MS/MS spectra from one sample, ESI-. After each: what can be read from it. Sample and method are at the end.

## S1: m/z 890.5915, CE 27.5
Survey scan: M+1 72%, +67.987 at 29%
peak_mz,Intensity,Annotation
742.5566,25,C45H77NO5P-
327.2319,100,
283.2450,32,C21H31-
281.2489,93,C18H33O2-
281.2086,26,
254.1524,24,C10H25NO4P-
231.2224,22,
91.9786,42,
91.9725,50,
Annotation: The ion is C50H85NO10P-. Likely class: Glycerophospholipids. (p = 0.91). Observed at 8.6 min.

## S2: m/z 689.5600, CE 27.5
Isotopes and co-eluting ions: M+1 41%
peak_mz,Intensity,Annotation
689.5578,100,C38H78N2O6P- (precursor)
656.3165,26,
352.6963,24,
253.2185,29,C16H29O2-
252.1149,28,
168.0441,95,C4H11NO4P-
84.9719,20,
78.9595,38,O3P-
Annotation: Best ion formula, uncertain: C38H78N2O6P-. (p = 0.61). Observed at 9.2 min.
Possible structures for C38H79N2O6P [M-H]- (probability): CCCCCCCCCCCCCCCC(=O)NC(COP(=O)(O)OCCN(C)C)C(O)CCCCCCCCCCCCCCC 10%; none of these 90%

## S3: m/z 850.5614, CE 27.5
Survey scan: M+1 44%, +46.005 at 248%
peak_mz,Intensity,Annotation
346.2836,31,
327.2328,100,
321.2622,29,C24H33-
303.2325,40,C20H31O2-
255.2335,88,C16H31O2-
91.9783,44,
91.9724,62,
Annotation: C47H81NO10P-; most likely C46H80NO8P as [M+HCOO]-. No structure assigned. Likely class: Glycerophospholipids. (p = 0.78). Observed at 9.9 min.

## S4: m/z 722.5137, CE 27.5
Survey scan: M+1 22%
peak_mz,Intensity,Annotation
460.2859,13,C23H43NO6P-
332.8735,8,
279.2335,100,C18H31O2-
193.0557,8,
91.9745,74,
88.8857,10,
85.9309,8,
52.9709,7,
Annotation: C41H73NO7P-; most likely C41H74NO7P as [M-H]-. No structure assigned. Likely class: Glycerophospholipids. (p = 0.72). Observed at 9.3 min.

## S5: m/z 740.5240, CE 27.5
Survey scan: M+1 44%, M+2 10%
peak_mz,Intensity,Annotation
700.5802,6,
575.0908,4,
279.2332,39,C18H31O2-
277.2175,100,C18H29O2-
255.2580,6,
255.2333,48,C16H31O2-
253.2182,10,C16H29O2-
168.0438,6,C4H11NO4P-
91.9764,20,
Annotation: C41H75NO8P-; most likely C41H76NO8P as [M-H]-. No structure assigned. Likely class: Glycerophospholipids. (p = 0.90). Observed at 8.0 min.
Possible structures for C41H76NO8P [M-H]- (probability): CCC=CCC=CCC=CCCCCCCCC(=O)OCC(COP(=O)(O)OCCN(C)C)OC(=O)CCCCCCCCCCCCCCC 19%; CCC=CCC=CCC=CCCCCCCCC(=O)OC(COC(=O)CCCCCCCCCCCCCCC)COP(=O)(O)OCCN(C)C 18%; none of these 63%

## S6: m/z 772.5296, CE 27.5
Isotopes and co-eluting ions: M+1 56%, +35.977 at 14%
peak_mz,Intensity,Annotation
571.3292,8,
536.9971,8,
462.2990,41,C23H45NO6P-
444.2868,14,C23H43NO5P-
389.4754,7,
327.2331,100,
283.2431,60,C21H31-
278.8343,7,
229.1962,14,C17H25-
225.8133,7,
196.0850,7,
140.0752,6,
140.0137,6,
91.9742,29,
71.9973,6,
69.0382,5,
Annotation: Tentatively the lipid PE O-40:8 (C45H76NO7P, [M-H]-). (p = 0.57). Observed at 9.7 min.

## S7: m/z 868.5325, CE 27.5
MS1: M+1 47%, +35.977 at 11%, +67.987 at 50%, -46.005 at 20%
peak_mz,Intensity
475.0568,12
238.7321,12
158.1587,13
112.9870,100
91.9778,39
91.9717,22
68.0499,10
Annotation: Best ion formula, uncertain: C46H79NO12P-. This ion alone may not settle the call. Observed at 8.1 min.

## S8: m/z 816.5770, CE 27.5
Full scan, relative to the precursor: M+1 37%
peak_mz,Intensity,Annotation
770.0481,11,
497.4746,8,C35H61O-
483.7144,8,
473.8303,8,
439.0843,7,
303.2668,8,
281.2492,9,C18H33O2-
279.2327,100,C18H31O2-
269.2490,33,C17H33O2-
255.2323,7,C16H31O2-
91.9772,28,
65.0894,6,
Annotation: Best ion formula, uncertain: C44H83NO10P-. Observed at 9.7 min.

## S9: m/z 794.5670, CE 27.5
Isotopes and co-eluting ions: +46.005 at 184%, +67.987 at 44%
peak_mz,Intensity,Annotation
538.0926,11,
405.3648,11,
376.8711,9,
307.2648,34,C20H35O2-
279.2333,100,C18H31O2-
224.0682,10,C11H12O5-•
185.9003,11,
151.8684,9,
91.9756,88,
85.9104,8,
81.0758,9,
78.8895,8,
Annotation: Best ion formula, uncertain: C45H81NO8P-. Likely class: Glycerophospholipids. (p = 0.78). Observed at 9.6 min.

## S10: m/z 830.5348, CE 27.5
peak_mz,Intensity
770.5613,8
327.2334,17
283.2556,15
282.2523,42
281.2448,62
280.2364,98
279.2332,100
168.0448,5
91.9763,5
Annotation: Best ion formula, uncertain: C47H77NO9P-. This ion alone may not settle the call. Some main peaks are unassigned, so the spectrum may be mixed. The spectrum may be mixed. Observed at 9.2 min.

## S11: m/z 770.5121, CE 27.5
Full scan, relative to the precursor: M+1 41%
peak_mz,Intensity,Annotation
460.2818,42,C23H43NO6P-
347.3232,21,
334.2490,22,
327.2322,100,
303.2352,24,C20H31O2-
283.2442,56,C21H31-
242.8958,22,
233.8613,18,
147.9061,19,
91.9754,65,
78.9533,19,
Annotation: C45H73NO7P-; most likely C45H74NO7P as [M-H]-. No structure assigned. Likely class: Glycerophospholipids. (p = 0.80). Observed at 8.5 min.

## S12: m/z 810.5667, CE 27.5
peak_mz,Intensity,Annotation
723.5009,6,C41H72O8P-
464.3155,8,C23H47NO6P-
437.2682,15,
419.2570,32,C21H40O6P-
303.2331,92,C20H31O2-
283.2644,100,C18H35O2-
259.2427,6,C19H31-
152.9971,47,C3H6O5P-
78.9594,18,O3P-
Annotation: C45H81NO9P-; most likely C44H80NO7P as [M+HCOO]-. No structure assigned. A better scan would help confirm this. (p = 0.91) The spectrum may be mixed. Observed at 9.8 min.

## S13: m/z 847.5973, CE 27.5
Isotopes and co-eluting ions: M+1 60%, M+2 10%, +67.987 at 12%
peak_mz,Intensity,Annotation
787.5759,100,C46H80N2O6P-
349.0807,6,
331.0211,6,
321.2248,6,C23H29O-
188.0010,6,
168.0443,72,C4H11NO4P-
91.9752,29,
78.9596,18,O3P-
60.0170,5,
Annotation: Probably SM 42:7;O2, C47H83N2O6P, as [M+HCOO]-. (p = 0.90). Observed at 8.0 min.

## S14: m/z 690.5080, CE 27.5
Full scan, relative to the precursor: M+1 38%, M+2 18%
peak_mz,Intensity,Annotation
255.2331,100,C16H31O2-
238.1879,8,
227.2032,65,C14H27O2-
206.1356,9,
197.1895,9,
168.0447,20,C4H11NO4P-
112.8445,9,
91.9790,19,
91.9731,18,
86.0635,7,
Annotation: C37H73NO8P-; most likely C37H74NO8P as [M-H]-. No structure assigned. Likely class: Glycerophospholipids. (p = 0.84). Observed at 8.6 min.
Possible structures for C37H74NO8P [M-H]- (probability): CCCCCCCCCCCCCCCC(=O)OCC(COP(=O)(O)OCCN(C)C)OC(=O)CCCCCCCCCCCCC 30%; CCCCCCCCCCCCCCCC(=O)OC(COC(=O)CCCCCCCCCCCCC)COP(=O)(O)OCCN(C)C 24%; CCCCCCCCCCCCCC(=O)OCC(COP(=O)(OCC)OCCN(C)C)OC(=O)CCCCCCCCCCCCC 4%; none of these 42%

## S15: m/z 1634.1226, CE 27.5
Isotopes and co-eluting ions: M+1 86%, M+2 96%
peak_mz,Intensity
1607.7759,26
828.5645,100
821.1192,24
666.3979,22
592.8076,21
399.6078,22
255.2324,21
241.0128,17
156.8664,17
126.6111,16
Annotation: Best ion formula, uncertain: C94H159N2O16P2-. This ion alone may not settle the call. Some main peaks are unassigned, so the spectrum may be mixed. Observed at 8.5 min.

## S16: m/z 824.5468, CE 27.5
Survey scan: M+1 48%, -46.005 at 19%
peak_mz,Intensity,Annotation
679.4634,25,C42H63O7-
602.8045,26,
303.2318,46,C20H31O2-
301.2176,100,C20H29O2-
297.8867,22,
257.2274,34,C19H29-
255.2341,56,C16H31O2-
253.2173,20,C16H29O2-
106.0614,24,
100.9029,17,
91.9781,49,
91.9723,36,
90.9222,17,
89.9521,19,
Annotation: The ion is C45H79NO10P-. A better scan would help confirm this. (p = 0.90). Observed at 8.2 min.

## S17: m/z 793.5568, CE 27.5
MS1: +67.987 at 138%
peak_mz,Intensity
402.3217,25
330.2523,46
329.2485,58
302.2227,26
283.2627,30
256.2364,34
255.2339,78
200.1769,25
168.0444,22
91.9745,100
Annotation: Tentatively the lipid PE 40:5 (C45H80NO8P, [M-H]-). The selected precursor is its M+1 isotope peak. (p = 0.61). Observed at 9.6 min.

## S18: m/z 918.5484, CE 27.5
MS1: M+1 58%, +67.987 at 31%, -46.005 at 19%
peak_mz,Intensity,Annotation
112.9872,100,C2H2NaO4-
91.9734,6,
Annotation: Best ion formula, uncertain: C48H82NNaO12P-. This ion alone may not settle the call. (p = 0.89). Observed at 8.7 min.

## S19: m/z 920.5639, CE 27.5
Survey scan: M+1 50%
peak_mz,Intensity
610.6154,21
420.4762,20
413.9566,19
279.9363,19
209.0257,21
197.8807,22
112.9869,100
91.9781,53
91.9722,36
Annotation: The ion is C48H84NNaO12P-. This ion alone may not settle the call. Observed at 9.1 min.

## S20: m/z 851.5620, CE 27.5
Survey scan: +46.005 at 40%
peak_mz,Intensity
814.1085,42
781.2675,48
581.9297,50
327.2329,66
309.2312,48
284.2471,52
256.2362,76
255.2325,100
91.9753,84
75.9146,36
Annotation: Best ion formula, uncertain: C47H81NO10P-. The selected precursor is its M+1 isotope peak. Observed at 9.2 min.

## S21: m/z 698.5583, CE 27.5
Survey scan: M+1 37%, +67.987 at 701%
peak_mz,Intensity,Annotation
571.0585,17,
560.5768,16,
536.5057,59,C34H66NO3-
280.2356,18,
223.2501,17,
119.0362,23,C4H7O4-
113.0259,24,C5H5O3-
101.0255,29,C4H5O3-
91.9796,28,
91.9734,100,
89.0250,67,C3H5O3-
71.0141,36,C3H3O2-
59.0137,69,C2H3O2-
58.0838,16,
Annotation: The ion is C40H76NO8-. (p = 0.96). Observed at 9.1 min.

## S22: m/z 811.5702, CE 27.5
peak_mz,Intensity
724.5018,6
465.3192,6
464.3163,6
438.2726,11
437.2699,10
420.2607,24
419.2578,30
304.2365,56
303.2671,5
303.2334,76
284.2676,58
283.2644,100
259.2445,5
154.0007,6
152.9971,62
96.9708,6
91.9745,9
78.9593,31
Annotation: Probably PC O-36:5, C44H80NO7P, as [M+HCOO]-. The selected precursor is its M+1 isotope peak. (p = 0.89) The spectrum may be mixed. Observed at 9.9 min.

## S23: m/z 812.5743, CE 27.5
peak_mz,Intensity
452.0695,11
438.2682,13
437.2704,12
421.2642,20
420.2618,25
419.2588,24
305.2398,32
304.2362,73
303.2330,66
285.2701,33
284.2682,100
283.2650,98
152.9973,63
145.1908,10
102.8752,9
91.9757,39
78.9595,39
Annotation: Best ion formula, uncertain: C45H81NO9P-. The selected precursor is its M+2 isotope peak. (p = 0.72) The spectrum may be mixed. Observed at 9.9 min.

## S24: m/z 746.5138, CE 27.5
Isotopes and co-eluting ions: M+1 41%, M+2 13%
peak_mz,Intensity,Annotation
460.2822,18,C23H43NO6P-
442.2714,7,C23H41NO5P-
303.2330,100,C20H31O2-
274.1558,4,
259.2425,11,C19H31-
91.9770,30,
59.0137,5,C2H3O2-
Annotation: C43H73NO7P-; most likely C43H74NO7P as [M-H]-. No structure assigned. Likely class: Glycerophospholipids. (p = 0.87). Observed at 8.9 min.

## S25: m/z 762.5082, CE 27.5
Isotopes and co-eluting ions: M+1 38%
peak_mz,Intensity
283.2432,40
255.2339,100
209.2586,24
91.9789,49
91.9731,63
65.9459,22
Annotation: Probably PE 38:6, C43H74NO8P, as [M-H]-. Some main peaks are unassigned, so the spectrum may be mixed. Observed at 9.2 min.

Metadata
Source: Mus musculus
MS platform: Thermo Q Exactive Orbitrap
Sample: medium: control diet; material: blood plasma; treatment: dimethyl fumarate; diet: ctrl; sample source: Plasma; chromatography: Reversed phase; Thermo Acclaim C30 (150 x 2.1mm,3um)
Study: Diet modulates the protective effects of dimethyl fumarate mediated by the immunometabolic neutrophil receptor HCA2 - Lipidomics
